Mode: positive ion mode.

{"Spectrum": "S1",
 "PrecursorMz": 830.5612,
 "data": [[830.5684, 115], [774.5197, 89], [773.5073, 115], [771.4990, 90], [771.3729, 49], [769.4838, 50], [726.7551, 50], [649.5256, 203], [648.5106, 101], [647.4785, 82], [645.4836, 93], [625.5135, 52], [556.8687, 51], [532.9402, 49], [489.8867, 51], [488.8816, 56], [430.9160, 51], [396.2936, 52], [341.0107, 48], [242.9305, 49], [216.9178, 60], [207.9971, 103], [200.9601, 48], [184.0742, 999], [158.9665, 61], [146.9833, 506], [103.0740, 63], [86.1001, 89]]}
Tentatively the lipid PC 40:8 (C48H80NO8P, [M+H]+). Eluted at 13.2 min.
Peak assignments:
- 184.0742 C5H15NO4P+
- 645.4836 C36H70O7P+
- 647.4785 C39H68O5P+
- 648.5106 C39H71NO4P+
- 771.4990 C45H72O8P+ (C3H9N lost)
- 830.5684 precursor

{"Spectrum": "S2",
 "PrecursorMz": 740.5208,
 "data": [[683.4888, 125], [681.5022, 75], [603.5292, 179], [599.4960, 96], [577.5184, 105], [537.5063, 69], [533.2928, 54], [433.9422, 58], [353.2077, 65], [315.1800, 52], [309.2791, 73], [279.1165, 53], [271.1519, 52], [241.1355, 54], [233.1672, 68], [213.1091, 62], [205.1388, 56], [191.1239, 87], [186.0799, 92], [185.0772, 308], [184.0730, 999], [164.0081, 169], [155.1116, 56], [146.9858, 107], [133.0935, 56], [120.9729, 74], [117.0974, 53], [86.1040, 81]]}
Best ion formula, uncertain: C41H75NO8P+. Class: Glycerophospholipids. Eluted at 9.8 min.
Peak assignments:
- 184.0730 C5H15NO4P+
- 309.2791 C20H37O2+
- 353.2077 C16H34O6P+
- 537.5063 C38H65O+
- 577.5184 C37H69O4+
- 683.4888 C38H70NO7P+•

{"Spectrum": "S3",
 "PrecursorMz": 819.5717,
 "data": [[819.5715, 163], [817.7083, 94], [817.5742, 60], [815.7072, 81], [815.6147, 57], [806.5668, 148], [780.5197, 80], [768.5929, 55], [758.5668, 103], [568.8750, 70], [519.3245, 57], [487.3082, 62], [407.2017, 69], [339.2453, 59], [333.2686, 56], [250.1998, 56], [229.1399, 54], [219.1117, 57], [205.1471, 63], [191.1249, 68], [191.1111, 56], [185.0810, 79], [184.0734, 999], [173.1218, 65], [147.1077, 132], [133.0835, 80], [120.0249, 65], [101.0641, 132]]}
Best ion formula, uncertain: C47H81NO8P+. Eluted at 9.4 min.

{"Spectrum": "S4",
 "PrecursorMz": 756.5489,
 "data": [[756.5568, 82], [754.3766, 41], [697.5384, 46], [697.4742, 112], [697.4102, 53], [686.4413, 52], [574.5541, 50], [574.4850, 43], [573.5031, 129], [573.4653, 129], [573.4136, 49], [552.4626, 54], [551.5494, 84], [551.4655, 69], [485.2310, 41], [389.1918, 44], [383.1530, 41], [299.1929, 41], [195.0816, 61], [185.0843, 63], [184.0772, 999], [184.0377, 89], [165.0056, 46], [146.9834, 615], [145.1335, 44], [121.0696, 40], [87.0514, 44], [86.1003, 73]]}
Ion formula C42H79NO8P+; adduct and structure open. Eluted at 12.2 min.

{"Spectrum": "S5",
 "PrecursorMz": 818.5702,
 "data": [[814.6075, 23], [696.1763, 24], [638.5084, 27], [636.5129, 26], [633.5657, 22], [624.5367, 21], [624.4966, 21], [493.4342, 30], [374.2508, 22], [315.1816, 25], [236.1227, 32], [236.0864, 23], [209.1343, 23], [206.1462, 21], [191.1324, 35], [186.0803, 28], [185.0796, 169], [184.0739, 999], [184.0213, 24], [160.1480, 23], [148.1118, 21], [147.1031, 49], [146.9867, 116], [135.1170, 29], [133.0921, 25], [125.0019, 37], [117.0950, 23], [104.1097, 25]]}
Best ion formula, uncertain: C43H82N2O10P+. Eluted at 8.7 min.

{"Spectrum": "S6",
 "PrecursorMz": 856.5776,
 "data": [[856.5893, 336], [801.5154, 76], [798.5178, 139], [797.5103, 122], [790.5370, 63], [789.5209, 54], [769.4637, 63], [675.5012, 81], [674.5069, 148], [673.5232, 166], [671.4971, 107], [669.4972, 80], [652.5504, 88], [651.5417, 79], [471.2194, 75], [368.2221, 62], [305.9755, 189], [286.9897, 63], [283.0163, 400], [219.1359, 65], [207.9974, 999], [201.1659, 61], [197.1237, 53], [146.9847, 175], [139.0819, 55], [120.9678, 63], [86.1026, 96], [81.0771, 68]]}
Tentatively the lipid PC O-40:7;O (C48H84NO8P, [M+Na]+). Eluted at 13.2 min.
Peak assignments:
- 120.9678 C2H2O4P+
- 146.9847 C4H4O4P+
- 207.9974 C3H8NNaO6P+
- 219.1359 C12H20NaO2+
- 673.5232 C45H69O4+
- 797.5103 C45H75NaO8P+ (C3H9N lost)
- 798.5178 C45H76NaO8P+•
- 856.5893 precursor

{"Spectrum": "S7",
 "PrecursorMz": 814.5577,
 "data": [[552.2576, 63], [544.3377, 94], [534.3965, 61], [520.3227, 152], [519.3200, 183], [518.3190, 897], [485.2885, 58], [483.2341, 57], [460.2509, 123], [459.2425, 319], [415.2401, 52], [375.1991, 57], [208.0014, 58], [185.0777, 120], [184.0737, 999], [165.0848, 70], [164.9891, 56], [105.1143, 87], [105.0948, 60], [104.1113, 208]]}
Best ion formula, uncertain: C44H81NO10P+. A better scan would help confirm this. Eluted at 6.7 min.

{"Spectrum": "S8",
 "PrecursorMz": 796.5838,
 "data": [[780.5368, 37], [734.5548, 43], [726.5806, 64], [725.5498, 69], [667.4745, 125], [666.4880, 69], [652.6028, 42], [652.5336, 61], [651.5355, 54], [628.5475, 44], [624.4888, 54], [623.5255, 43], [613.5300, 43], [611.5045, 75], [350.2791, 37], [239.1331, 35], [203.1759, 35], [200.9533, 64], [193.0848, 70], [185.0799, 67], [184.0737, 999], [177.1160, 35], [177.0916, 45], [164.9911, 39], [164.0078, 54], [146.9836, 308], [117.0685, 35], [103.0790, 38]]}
Best ion formula, uncertain: C45H83NO8P+. Eluted at 13.2 min.
Peak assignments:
- 146.9836 C4H4O4P+
- 177.0916 C11H13O2+
- 184.0737 C5H15NO4P+
- 613.5300 C37H74O4P+
- 628.5475 C44H70NO+
- 652.5336 C42H70NO4+
- 652.6028 C44H78NO2+
- 666.4880 C38H69NO6P+
- 725.5498 C42H78O7P+ (C3H5NO lost)
- 726.5806 C42H81NO6P+ (C3H2O2 lost)

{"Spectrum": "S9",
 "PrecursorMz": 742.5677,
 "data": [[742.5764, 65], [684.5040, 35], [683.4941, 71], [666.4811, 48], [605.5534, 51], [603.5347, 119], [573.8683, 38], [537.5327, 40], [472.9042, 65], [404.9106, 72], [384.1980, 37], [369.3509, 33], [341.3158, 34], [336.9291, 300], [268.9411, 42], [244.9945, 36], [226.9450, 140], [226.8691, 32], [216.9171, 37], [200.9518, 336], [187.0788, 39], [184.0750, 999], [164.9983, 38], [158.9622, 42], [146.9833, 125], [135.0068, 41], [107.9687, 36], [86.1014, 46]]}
Best ion formula, uncertain: C42H81NO7P+. Eluted at 13.2 min.

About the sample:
Sample origin: Mus musculus
MS platform: maXis 4G
Preparation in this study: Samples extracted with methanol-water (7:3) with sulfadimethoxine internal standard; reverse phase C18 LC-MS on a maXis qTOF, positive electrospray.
Extract: methanol-water (7:3)
Treatment: PLT bile acid gavage
Material: stomach
Study: Bile acids gavage experiment
